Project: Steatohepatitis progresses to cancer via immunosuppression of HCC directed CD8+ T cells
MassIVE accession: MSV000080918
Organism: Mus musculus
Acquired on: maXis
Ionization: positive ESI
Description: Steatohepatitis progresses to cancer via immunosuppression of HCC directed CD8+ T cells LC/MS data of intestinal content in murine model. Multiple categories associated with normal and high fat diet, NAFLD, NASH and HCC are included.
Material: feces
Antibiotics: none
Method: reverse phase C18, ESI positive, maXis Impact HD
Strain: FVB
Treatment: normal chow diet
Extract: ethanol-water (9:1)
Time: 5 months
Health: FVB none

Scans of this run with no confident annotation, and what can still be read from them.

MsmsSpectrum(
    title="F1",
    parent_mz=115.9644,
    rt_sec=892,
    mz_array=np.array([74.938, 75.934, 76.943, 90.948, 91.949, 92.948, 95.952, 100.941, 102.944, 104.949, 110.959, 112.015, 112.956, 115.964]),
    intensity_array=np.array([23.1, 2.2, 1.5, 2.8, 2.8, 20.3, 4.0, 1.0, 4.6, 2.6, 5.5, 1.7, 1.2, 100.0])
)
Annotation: Reads as inorganic or metal-containing ion. Confidence 0.80.

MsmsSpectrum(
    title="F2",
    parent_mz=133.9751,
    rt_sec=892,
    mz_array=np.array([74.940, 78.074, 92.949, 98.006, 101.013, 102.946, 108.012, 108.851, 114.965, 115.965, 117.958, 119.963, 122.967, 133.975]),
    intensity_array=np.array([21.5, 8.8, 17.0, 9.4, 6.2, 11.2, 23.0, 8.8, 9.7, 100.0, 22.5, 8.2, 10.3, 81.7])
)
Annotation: Reads as inorganic or metal-containing ion. Confidence 0.80.

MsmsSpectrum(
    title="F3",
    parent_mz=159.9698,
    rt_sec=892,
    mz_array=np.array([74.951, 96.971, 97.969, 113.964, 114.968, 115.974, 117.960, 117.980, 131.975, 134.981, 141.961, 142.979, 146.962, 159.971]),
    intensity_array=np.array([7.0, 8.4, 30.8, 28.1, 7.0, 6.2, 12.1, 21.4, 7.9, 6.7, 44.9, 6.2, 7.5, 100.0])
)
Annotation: Best ion formula, uncertain: C4H2NO4S+.

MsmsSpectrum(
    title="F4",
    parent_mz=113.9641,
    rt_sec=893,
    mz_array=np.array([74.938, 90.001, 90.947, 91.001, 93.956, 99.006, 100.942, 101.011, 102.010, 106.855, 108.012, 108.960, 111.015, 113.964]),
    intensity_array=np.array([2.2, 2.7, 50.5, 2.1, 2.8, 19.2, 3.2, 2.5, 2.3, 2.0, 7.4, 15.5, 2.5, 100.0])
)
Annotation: Reads as inorganic or metal-containing ion. Confidence 0.80.

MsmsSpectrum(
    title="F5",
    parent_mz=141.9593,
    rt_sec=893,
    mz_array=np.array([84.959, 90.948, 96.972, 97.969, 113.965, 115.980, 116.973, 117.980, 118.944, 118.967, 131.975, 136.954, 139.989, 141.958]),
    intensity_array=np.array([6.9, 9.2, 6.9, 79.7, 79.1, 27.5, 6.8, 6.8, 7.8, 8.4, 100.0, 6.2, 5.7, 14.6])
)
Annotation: Reads as inorganic or metal-containing ion. Confidence 0.80.

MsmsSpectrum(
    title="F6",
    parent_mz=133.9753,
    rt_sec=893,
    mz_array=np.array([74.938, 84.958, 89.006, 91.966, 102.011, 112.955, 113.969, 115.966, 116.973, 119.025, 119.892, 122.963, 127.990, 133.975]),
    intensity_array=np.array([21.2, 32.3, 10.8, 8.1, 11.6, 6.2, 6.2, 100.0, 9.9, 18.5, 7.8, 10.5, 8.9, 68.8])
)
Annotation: Reads as inorganic or metal-containing ion. Confidence 0.80.

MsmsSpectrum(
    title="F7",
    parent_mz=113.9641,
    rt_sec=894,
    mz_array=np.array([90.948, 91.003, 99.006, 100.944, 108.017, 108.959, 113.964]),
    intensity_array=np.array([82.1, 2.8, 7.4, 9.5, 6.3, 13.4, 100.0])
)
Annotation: Reads as inorganic or metal-containing ion. Confidence 0.80.

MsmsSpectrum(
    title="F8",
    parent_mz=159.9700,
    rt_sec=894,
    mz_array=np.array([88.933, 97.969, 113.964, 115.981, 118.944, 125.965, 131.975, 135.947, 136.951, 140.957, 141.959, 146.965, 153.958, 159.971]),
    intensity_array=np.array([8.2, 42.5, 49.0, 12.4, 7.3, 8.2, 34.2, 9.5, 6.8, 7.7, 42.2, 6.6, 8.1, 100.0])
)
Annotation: Reads as inorganic or metal-containing ion. Confidence 0.80.
